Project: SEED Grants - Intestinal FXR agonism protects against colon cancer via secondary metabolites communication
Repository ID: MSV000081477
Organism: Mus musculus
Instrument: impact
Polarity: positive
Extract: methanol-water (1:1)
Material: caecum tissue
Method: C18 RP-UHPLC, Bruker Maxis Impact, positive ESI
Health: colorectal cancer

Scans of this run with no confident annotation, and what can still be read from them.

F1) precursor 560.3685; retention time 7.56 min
{"productMz": [104.107, 146.982, 355.319, 356.322, 457.273, 499.311, 501.295, 502.299, 503.302, 560.371], "h": [17, 19, 16, 3, 2, 3, 100, 22, 3, 9], "assignment": ["C5H14NO+", "C2H5NaO4P+", "C22H43O3+", "", "", "", "C24H47NaO7P+ loss of C3H9N", "", "", "C27H56NNaO7P+ precursor"]}
Assignment: A weak lead: LPC 19:0, C27H56NO7P, [M+Na]+. (p = 0.56)

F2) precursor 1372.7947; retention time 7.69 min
{"productMz": [144.066, 186.076, 204.086, 205.090, 264.266, 290.086, 308.098, 366.138, 520.510, 521.514], "h": [9, 26, 100, 10, 17, 21, 10, 31, 31, 10], "assignment": ["", "C8H12NO4+", "C8H14NO5+", "", "", "C11H16NO8+", "C11H18NO9+", "C14H24NO10+", "", ""]}
Assignment: Tentatively CCCCCCCCCCCCCC=CC(O)C(COC1OC(CO)C(OC2OC(CO)C(OC3OC(CO)C(O)C(O)C3NC(C)=O)C(OC3(C(=O)O)CC(O)C(NC(=O)CO)C(C(O)C(O)CO)O3)C2O)C(O)C1O)NC(=O)CCCCCCCCCCCCCCC or a related isomer (C65H117N3O27, [M+H]+). Class: Sphingolipids. (p = 0.52).
Structure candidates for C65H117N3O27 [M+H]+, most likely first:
- CCCCCCCCCCCCCC=CC(O)C(COC1OC(CO)C(OC2OC(CO)C(OC3OC(CO)C(O)C(O)C3NC(C)=O)C(OC3(C(=O)O)CC(O)C(NC(=O)CO)C(C(O)C(O)CO)O3)C2O)C(O)C1O)NC(=O)CCCCCCCCCCCCCCC 38%
- something else 62%

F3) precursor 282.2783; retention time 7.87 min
{"productMz": [93.071, 95.086, 100.076, 107.086, 109.101, 111.081, 121.101, 135.117, 240.267, 282.278], "h": [71, 100, 56, 82, 57, 58, 75, 81, 91, 48], "assignment": ["", "", "C5H10NO+", "C8H11+", "C8H13+", "C7H11O+", "C9H13+", "C10H15+", "C16H34N+ loss of C2H2O", "C18H36NO+ precursor"]}
Assignment: The ion is C18H36NO+. Class: Fatty Acyls. (p = 1.00)

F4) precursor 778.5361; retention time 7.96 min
{"productMz": [146.981, 164.993, 184.072, 573.488, 574.493, 595.469, 596.475, 719.461, 720.466, 778.535], "h": [49, 8, 100, 19, 5, 48, 15, 27, 13, 30], "assignment": ["C2H5NaO4P+", "C2H7NaO5P+", "", "C37H65O4+", "", "", "", "C39H69NaO8P+ loss of C3H9N", "", "C42H78NNaO8P+ precursor"]}
Assignment: Best ion formula, uncertain: C42H78NNaO8P+. Class: Glycerophospholipids. (p = 0.87)

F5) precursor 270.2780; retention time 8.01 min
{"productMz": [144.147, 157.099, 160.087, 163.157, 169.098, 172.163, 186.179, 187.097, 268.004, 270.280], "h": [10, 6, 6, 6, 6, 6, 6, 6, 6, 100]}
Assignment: Best ion formula, uncertain: C17H36NO+. This scan alone may not settle the call.

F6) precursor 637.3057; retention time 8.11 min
{"productMz": [147.117, 337.023, 393.086, 394.089, 469.118, 525.180, 526.183, 581.243, 582.246, 637.306], "h": [8, 37, 40, 6, 9, 42, 11, 100, 30, 24], "assignment": ["C11H15+", "", "C15H23O8P2+", "", "C21H27O8P2+", "C25H35O8P2+", "", "C29H43O8P2+ loss of C4H8", "", "C33H51O8P2+ precursor"]}
Assignment: Best ion formula, uncertain: C33H51O8P2+. (p = 0.58).
Structure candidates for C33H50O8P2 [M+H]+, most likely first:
- CC(C)(C)c1ccc(OP2(=O)OCC3(CO2)COP(=O)(Oc2ccc(C(C)(C)C)cc2C(C)(C)C)OC3)c(C(C)(C)C)c1 47%
- something else 53%

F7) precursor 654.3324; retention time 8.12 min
{"productMz": [337.023, 393.087, 469.119, 525.181, 526.187, 581.243, 582.246, 583.252, 637.306, 638.310], "h": [13, 20, 6, 30, 7, 100, 28, 6, 53, 20], "assignment": ["", "", "C21H27O8P2+", "C25H35O8P2+", "", "C29H43O8P2+ loss of C4H11N", "", "", "C33H51O8P2+ loss of NH3", ""]}
Assignment: Best ion formula, uncertain: C33H54NO8P2+. The call may need more than this one scan. (p = 0.65)

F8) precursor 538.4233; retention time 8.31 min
{"productMz": [86.097, 98.984, 104.107, 124.999, 166.065, 184.072, 185.071, 258.106, 536.475, 538.420], "h": [8, 5, 84, 16, 5, 100, 6, 4, 4, 51], "assignment": ["", "H4O4P+", "C5H14NO+", "C2H6O4P+", "", "C5H15NO4P+", "", "", "", "C28H61NO6P+ precursor"]}
Assignment: Ion C28H61NO6P+, likely [M+H]+ of C28H60NO6P; structure open. (p = 0.83)
